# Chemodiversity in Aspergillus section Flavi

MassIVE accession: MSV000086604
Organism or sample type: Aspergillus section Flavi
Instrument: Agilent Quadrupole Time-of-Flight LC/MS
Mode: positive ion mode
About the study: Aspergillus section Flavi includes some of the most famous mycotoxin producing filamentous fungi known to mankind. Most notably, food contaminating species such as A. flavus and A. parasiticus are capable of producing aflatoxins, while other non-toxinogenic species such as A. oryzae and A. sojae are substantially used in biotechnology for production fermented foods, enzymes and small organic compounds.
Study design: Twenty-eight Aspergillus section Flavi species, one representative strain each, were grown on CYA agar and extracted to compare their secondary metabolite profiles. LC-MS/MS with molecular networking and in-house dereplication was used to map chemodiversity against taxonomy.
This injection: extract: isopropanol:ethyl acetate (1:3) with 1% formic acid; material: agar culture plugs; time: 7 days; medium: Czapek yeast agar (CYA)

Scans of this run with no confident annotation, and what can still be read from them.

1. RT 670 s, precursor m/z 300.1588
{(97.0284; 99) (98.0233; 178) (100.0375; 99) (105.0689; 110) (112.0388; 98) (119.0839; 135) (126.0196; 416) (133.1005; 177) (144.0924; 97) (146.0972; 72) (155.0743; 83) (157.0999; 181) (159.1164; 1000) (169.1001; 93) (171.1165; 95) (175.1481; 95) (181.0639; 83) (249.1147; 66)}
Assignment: Ion formula probably C18H22NO3+.
Peak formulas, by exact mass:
- 97.0284 C5H5O2+
- 98.0233 C4H4NO2+
- 105.0689 C8H9+ loss of C10H13NO3
- 112.0388 C5H6NO2+ loss of C13H16O
- 133.1005 C10H13+ loss of C8H9NO3
- 157.0999 C12H13+ loss of C6H9NO3
- 159.1164 C12H15+ loss of C6H7NO3
- 169.1001 C13H13+ loss of C5H9NO3
- 171.1165 C13H15+ loss of C5H7NO3
- 175.1481 C13H19+ loss of C5H3NO3
- 181.0639 C13H9O+ loss of C5H13NO2

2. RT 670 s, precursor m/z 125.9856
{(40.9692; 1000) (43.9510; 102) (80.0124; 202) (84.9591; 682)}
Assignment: Likely inorganic or metal-containing ion. This scan alone may not settle the call.

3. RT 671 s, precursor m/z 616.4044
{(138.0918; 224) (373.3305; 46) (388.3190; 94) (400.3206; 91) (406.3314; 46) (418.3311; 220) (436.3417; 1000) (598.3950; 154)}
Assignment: Likely formula C32H57NO10 ([M+H]+, ion C32H58NO10+).
Peak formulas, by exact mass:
- 138.0918 C8H12NO+
- 373.3305 C22H45O4+
- 388.3190 C25H42NO2+
- 406.3314 C25H44NO3+
- 418.3311 C26H44NO3+ loss of C6H14O7
- 436.3417 C26H46NO4+ loss of C6H12O6
- 598.3950 C32H56NO9+ loss of H2O

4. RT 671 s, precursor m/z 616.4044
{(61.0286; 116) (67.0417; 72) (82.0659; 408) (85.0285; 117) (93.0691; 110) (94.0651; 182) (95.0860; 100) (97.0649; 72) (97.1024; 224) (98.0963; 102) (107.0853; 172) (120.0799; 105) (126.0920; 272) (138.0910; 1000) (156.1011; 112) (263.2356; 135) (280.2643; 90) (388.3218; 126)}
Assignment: Likely formula C32H57NO10 ([M+H]+, ion C32H58NO10+). This scan alone may not settle the call.
Peak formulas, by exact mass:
- 61.0286 C2H5O2+
- 85.0285 C4H5O2+
- 93.0691 C7H9+
- 94.0651 C6H8N+
- 95.0860 C7H11+
- 97.0649 C6H9O+
- 98.0963 C6H12N+
- 107.0853 C8H11+
- 120.0799 C8H10N+
- 126.0920 C7H12NO+
- 138.0910 C8H12NO+
- 156.1011 C8H14NO2+
- 263.2356 C18H31O+
- 388.3218 C25H42NO2+

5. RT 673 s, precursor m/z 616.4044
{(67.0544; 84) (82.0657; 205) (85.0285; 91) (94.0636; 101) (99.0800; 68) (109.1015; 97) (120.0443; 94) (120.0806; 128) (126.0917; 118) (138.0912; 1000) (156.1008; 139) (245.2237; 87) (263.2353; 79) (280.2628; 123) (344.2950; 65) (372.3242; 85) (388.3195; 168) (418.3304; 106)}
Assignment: Likely formula C32H57NO10 ([M+H]+, ion C32H58NO10+). This scan alone may not settle the call.
Peak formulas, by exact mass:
- 67.0544 C5H7+
- 82.0657 C5H8N+
- 85.0285 C4H5O2+
- 99.0800 C6H11O+
- 109.1015 C8H13+
- 120.0443 C7H6NO+
- 120.0806 C8H10N+
- 126.0917 C7H12NO+
- 138.0912 C8H12NO+
- 156.1008 C8H14NO2+
- 263.2353 C18H31O+
- 280.2628 C18H34NO+
- 344.2950 C23H38NO+
- 372.3242 C25H42NO+
- 388.3195 C25H42NO2+
- 418.3304 C26H44NO3+ loss of C6H14O7

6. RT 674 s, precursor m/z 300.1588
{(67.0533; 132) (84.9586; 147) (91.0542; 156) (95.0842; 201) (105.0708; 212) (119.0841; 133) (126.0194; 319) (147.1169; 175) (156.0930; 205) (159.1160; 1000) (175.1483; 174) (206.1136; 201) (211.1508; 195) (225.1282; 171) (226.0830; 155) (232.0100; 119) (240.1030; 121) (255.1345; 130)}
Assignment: Ion formula probably C18H22NO3+.

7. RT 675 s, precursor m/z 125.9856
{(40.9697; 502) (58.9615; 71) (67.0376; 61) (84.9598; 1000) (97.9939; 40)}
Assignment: Likely inorganic or metal-containing ion. This scan alone may not settle the call.

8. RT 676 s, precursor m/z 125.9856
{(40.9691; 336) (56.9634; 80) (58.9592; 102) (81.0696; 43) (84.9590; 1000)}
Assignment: Likely inorganic or metal-containing ion.

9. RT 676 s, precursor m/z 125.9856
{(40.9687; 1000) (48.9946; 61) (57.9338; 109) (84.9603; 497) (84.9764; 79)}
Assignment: Likely inorganic or metal-containing ion. This scan alone may not settle the call.

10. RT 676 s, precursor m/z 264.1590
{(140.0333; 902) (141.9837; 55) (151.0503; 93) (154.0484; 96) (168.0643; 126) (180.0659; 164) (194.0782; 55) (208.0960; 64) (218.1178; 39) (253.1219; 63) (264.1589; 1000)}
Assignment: Likely formula C15H21NO3 ([M+H]+, ion C15H22NO3+). This scan alone may not settle the call.
Peak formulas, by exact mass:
- 140.0333 C6H6NO3+ loss of C9H16
- 168.0643 C8H10NO3+ loss of C7H12
- 180.0659 C9H10NO3+ loss of C6H12
- 208.0960 C11H14NO3+ loss of C4H8
- 218.1178 C13H16NO2+ loss of C2H6O
- 264.1589 C15H22NO3+ (precursor)

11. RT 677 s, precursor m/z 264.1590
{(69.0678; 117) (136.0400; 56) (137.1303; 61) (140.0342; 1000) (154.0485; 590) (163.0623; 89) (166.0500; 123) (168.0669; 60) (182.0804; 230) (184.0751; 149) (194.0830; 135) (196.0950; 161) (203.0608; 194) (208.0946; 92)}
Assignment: Likely formula C15H21NO3 ([M+H]+, ion C15H22NO3+). This scan alone may not settle the call.
Chance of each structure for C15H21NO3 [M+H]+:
- Pyridoxatin, C=CC1CC(C)CC(C)C1c1c(O)ccn(O)c1=O (0.15)
- not listed (0.85)
Peak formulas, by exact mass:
- 140.0342 C6H6NO3+ loss of C9H16
- 154.0485 C7H8NO3+ loss of C8H14
- 166.0500 C8H8NO3+ loss of C7H14
- 182.0804 C9H12NO3+ loss of C6H10
- 184.0751 C12H10NO+ loss of C3H12O2

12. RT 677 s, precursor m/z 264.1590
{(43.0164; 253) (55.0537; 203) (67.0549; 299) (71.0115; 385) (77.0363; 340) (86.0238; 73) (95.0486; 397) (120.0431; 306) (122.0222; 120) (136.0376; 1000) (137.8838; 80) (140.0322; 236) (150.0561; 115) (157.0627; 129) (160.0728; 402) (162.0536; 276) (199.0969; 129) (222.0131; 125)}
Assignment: Likely formula C15H21NO3 ([M+H]+, ion C15H22NO3+). Much of the strong signal is not assigned to this ion.

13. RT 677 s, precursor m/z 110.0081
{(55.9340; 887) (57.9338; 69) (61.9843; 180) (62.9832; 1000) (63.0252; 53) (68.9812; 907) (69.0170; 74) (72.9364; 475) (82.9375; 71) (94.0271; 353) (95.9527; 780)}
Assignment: Likely inorganic or metal-containing ion.

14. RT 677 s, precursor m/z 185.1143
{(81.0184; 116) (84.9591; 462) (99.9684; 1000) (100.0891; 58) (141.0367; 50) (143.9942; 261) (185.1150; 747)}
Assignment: Likely inorganic or metal-containing ion.

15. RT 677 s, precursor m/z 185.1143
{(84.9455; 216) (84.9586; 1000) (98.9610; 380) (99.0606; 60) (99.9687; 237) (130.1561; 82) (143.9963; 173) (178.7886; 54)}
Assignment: Likely inorganic or metal-containing ion.
